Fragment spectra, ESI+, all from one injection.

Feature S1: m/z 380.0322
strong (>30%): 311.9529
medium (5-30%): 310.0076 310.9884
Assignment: Likely inorganic or metal-containing ion. This scan alone may not settle the call. tR 8.0 min. Collision energy 35.

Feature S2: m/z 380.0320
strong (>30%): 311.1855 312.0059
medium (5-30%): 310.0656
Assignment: Likely inorganic or metal-containing ion. This scan alone may not settle the call. tR 8.0 min. Collision energy 35.

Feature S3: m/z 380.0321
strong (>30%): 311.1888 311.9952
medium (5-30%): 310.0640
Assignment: Likely inorganic or metal-containing ion. This scan alone may not settle the call. tR 8.1 min. Collision energy 35.

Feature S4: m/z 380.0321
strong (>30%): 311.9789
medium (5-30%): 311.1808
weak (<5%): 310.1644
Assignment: Likely inorganic or metal-containing ion. This scan alone may not settle the call. tR 8.1 min. Collision energy 35.

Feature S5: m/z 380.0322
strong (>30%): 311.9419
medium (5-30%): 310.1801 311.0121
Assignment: Likely inorganic or metal-containing ion. This scan alone may not settle the call. tR 8.1 min. Collision energy 35.

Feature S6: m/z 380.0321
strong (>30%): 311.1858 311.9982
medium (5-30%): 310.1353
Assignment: Likely inorganic or metal-containing ion. This scan alone may not settle the call. tR 8.2 min. Collision energy 35.

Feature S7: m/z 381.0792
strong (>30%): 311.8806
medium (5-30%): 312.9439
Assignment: Likely inorganic or metal-containing ion. This scan alone may not settle the call. tR 8.2 min. Collision energy 35.

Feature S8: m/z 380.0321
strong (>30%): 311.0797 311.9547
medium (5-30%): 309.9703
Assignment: Likely inorganic or metal-containing ion. tR 8.2 min. Collision energy 35.

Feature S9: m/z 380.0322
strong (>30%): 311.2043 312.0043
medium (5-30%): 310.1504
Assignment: Likely inorganic or metal-containing ion. This scan alone may not settle the call. tR 8.2 min. Collision energy 35.

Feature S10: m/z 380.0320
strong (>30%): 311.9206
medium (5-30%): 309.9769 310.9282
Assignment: Likely inorganic or metal-containing ion. This scan alone may not settle the call. tR 8.3 min. Collision energy 35.

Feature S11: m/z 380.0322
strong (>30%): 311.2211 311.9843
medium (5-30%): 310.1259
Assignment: Likely inorganic or metal-containing ion. This scan alone may not settle the call. tR 8.3 min. Collision energy 35.

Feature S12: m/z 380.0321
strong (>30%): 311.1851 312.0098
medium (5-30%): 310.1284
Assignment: Likely inorganic or metal-containing ion. This scan alone may not settle the call. tR 8.3 min. Collision energy 35.

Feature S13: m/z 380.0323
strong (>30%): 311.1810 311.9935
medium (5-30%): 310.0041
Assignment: Likely inorganic or metal-containing ion. This scan alone may not settle the call. tR 8.3 min. Collision energy 35.

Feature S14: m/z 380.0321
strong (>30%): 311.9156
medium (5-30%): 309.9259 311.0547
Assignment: Likely inorganic or metal-containing ion. This scan alone may not settle the call. tR 8.4 min. Collision energy 35.

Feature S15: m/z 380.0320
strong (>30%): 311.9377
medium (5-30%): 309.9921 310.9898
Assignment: Likely inorganic or metal-containing ion. This scan alone may not settle the call. tR 8.6 min. Collision energy 35.

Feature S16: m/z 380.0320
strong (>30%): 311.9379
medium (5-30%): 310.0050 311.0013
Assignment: Likely inorganic or metal-containing ion. This scan alone may not settle the call. tR 8.6 min. Collision energy 35.

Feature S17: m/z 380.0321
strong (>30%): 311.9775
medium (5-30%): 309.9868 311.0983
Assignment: Likely inorganic or metal-containing ion. This scan alone may not settle the call. tR 8.7 min. Collision energy 35.

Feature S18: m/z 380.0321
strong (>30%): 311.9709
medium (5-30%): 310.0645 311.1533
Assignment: Likely inorganic or metal-containing ion. This scan alone may not settle the call. tR 8.7 min. Collision energy 35.

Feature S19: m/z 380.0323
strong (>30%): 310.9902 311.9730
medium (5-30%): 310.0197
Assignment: Likely inorganic or metal-containing ion. This scan alone may not settle the call. tR 8.7 min. Collision energy 35.

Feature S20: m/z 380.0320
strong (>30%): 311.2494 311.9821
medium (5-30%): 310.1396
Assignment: Likely inorganic or metal-containing ion. This scan alone may not settle the call. tR 8.8 min. Collision energy 35.

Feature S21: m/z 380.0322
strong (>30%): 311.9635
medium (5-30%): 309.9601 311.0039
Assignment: Likely inorganic or metal-containing ion. tR 8.8 min. Collision energy 35.

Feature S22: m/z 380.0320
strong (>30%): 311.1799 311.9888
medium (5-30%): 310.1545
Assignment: Likely inorganic or metal-containing ion. This scan alone may not settle the call. tR 8.8 min. Collision energy 35.

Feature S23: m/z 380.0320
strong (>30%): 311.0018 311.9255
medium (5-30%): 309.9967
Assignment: Likely inorganic or metal-containing ion. This scan alone may not settle the call. tR 8.9 min. Collision energy 35.

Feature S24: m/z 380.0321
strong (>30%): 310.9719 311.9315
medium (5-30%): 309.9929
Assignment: Likely inorganic or metal-containing ion. This scan alone may not settle the call. tR 8.9 min. Collision energy 35.

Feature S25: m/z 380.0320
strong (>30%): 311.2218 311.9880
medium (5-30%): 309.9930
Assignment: Likely inorganic or metal-containing ion. This scan alone may not settle the call. tR 8.9 min. Collision energy 35.

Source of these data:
Species named by the depositors: Spinacia oleracea
Mass spectrometer: LTQ-FT (Thermo Fisher Scientific)
Sample: treatment: no film; cultivar: Wasesaradaakari; organism: Spinacia oleracea
